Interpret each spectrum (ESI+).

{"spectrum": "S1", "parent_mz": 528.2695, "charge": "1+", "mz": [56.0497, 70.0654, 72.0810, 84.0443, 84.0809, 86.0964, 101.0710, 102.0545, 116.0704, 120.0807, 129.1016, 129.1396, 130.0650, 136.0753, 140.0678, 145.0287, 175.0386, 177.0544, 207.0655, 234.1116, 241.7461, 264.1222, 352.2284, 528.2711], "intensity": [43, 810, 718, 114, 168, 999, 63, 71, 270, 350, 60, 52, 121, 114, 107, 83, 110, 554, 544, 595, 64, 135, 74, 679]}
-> Tentative composition C28H38N3O7+. Estimated probability 0.69. It comes off at 2.6 min.
Ranked candidates for C28H37N3O7 [M+H]+: COc1cc(C=CC(=O)NCCCNCCCCNC(=O)C=Cc2cc(OC)c(O)c(OC)c2)ccc1O: 0.06 | COc1cc(C=CC(=O)NCCCN(CCCCN)C(=O)C=Cc2cc(OC)c(O)c(OC)c2)ccc1O: 0.04 | COc1cc(C=CC(=O)NCCCCN(CCCN)C(=O)C=Cc2cc(OC)c(O)c(OC)c2)ccc1O: 0.03 | COc1cc(C=CC(=O)NCCCCNCCCNC(=O)C=Cc2cc(OC)c(O)c(OC)c2)ccc1O: 0.03 | something else: 0.84
Peak assignments: 528.2711 C28H38N3O7+ (precursor) | 352.2284 C23H30NO2+ loss of C5H8N2O5 | 264.1222 C14H18NO4+ | 234.1116 C13H16NO3+ | 207.0655 C11H11O4+ | 177.0544 C10H9O3+ | 175.0386 C10H7O3+ | 145.0287 C9H5O2+ | 136.0753 C8H10NO+ | 130.0650 C9H8N+ | 129.1396 C7H17N2+ | 129.1016 C6H13N2O+ | 120.0807 C8H10N+ | 116.0704 C5H10NO2+ | 102.0545 C4H8NO2+ | 101.0710 C4H9N2O+ | 86.0964 C5H12N+ | 84.0809 C5H10N+ | 84.0443 C4H6NO+ | 72.0810 C4H10N+ | 70.0654 C4H8N+ | 56.0497 C3H6N+

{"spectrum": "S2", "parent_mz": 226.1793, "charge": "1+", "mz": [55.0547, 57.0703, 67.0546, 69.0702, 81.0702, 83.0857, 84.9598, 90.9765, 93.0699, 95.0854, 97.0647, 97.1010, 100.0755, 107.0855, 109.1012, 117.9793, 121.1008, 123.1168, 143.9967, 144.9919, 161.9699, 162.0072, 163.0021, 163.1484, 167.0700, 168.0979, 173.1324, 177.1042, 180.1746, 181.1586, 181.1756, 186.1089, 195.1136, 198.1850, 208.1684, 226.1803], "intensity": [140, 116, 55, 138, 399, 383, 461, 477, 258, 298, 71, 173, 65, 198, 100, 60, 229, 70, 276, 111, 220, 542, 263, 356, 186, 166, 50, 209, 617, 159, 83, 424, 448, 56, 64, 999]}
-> Ion formula C13H24NO2+; adduct and structure open. This scan alone may not settle the call. It comes off at 3.7 min.

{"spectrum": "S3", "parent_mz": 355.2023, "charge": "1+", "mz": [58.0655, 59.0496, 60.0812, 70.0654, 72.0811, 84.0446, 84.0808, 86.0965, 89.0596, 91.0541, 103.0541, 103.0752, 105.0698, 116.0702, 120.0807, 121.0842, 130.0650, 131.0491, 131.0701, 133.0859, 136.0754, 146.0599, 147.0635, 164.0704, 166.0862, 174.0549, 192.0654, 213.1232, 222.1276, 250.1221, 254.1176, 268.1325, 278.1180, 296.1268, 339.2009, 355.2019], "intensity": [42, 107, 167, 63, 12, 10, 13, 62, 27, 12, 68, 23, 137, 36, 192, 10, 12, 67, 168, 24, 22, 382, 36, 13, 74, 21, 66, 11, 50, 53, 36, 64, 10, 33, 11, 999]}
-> C21H27N2O3+; most likely C21H27N2O3 as [M]+. No structure assigned. Likely class: Carboxylic acids and derivatives. Estimated probability 0.90. It comes off at 2.5 min.
Ranked candidates for C21H27N2O3 [M]+: C[N+](C)(C)C(Cc1ccccc1)C(=O)NC(Cc1ccccc1)C(=O)O (in silico): 0.22 | something else: 0.78
Peak assignments: 355.2019 C21H27N2O3+ (precursor) | 296.1268 C18H18NO3+ loss of C3H9N | 268.1325 C17H18NO2+ loss of C4H9NO | 254.1176 C16H16NO2+ loss of C5H11NO | 250.1221 C17H16NO+ loss of C4H11NO2 | 222.1276 C16H16N+ loss of C5H11NO3 | 192.0654 C10H10NO3+ loss of C11H17N | 174.0549 C10H8NO2+ loss of C11H19NO | 166.0862 C9H12NO2+ loss of C12H15NO | 146.0599 C9H8NO+ | 136.0754 C8H10NO+ | 131.0701 C6H11O3+ | 131.0491 C9H7O+ | 120.0807 C8H10N+ | 116.0702 C5H10NO2+ | 105.0698 C8H9+ | 103.0752 C5H11O2+ | 103.0541 C8H7+ | 86.0965 C5H12N+ | 70.0654 C4H8N+ | 60.0812 C3H10N+ | 59.0496 C3H7O+ | 58.0655 C3H8N+

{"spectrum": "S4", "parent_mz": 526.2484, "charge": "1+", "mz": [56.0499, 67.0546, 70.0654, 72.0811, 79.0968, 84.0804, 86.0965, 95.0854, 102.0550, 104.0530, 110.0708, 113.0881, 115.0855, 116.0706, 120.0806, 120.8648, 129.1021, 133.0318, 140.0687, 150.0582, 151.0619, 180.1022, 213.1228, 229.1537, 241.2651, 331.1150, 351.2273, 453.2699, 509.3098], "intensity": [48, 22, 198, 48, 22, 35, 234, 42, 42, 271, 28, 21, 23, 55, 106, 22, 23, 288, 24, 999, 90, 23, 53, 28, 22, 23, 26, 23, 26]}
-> Tentative composition C26H37N3NaO7+. This ion alone may not settle the call. Some main peaks are unassigned, so the spectrum may be mixed. It comes off at 3.0 min.

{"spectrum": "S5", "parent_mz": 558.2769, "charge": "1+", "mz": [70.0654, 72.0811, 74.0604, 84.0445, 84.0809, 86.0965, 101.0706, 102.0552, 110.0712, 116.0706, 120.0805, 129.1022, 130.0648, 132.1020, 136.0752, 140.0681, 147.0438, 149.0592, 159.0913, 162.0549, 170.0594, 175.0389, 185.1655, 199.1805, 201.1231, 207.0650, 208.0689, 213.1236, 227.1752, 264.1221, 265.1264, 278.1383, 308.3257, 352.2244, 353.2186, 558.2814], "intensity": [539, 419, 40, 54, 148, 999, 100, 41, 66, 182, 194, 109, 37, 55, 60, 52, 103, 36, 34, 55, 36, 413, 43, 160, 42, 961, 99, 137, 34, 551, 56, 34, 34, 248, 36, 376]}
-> Small ions: 120.0805 C8H10N+, 116.0706 C5H10NO2+, 101.0706 C4H9N2O+, 86.0965 C5H12N+, 84.0809 C5H10N+, 84.0445 C4H6NO+, 72.0811 C4H10N+, 70.0654 C4H8N+. It comes off at 2.6 min.

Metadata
Organism: Mus musculus
Mass spectrometer: Q Exactive
Method: C18 UHPLC, Q Exactive, positive mode
Material: feces
Strain: C57BL/6N
Dataset: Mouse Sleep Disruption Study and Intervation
Keywords: Sleep Disruption
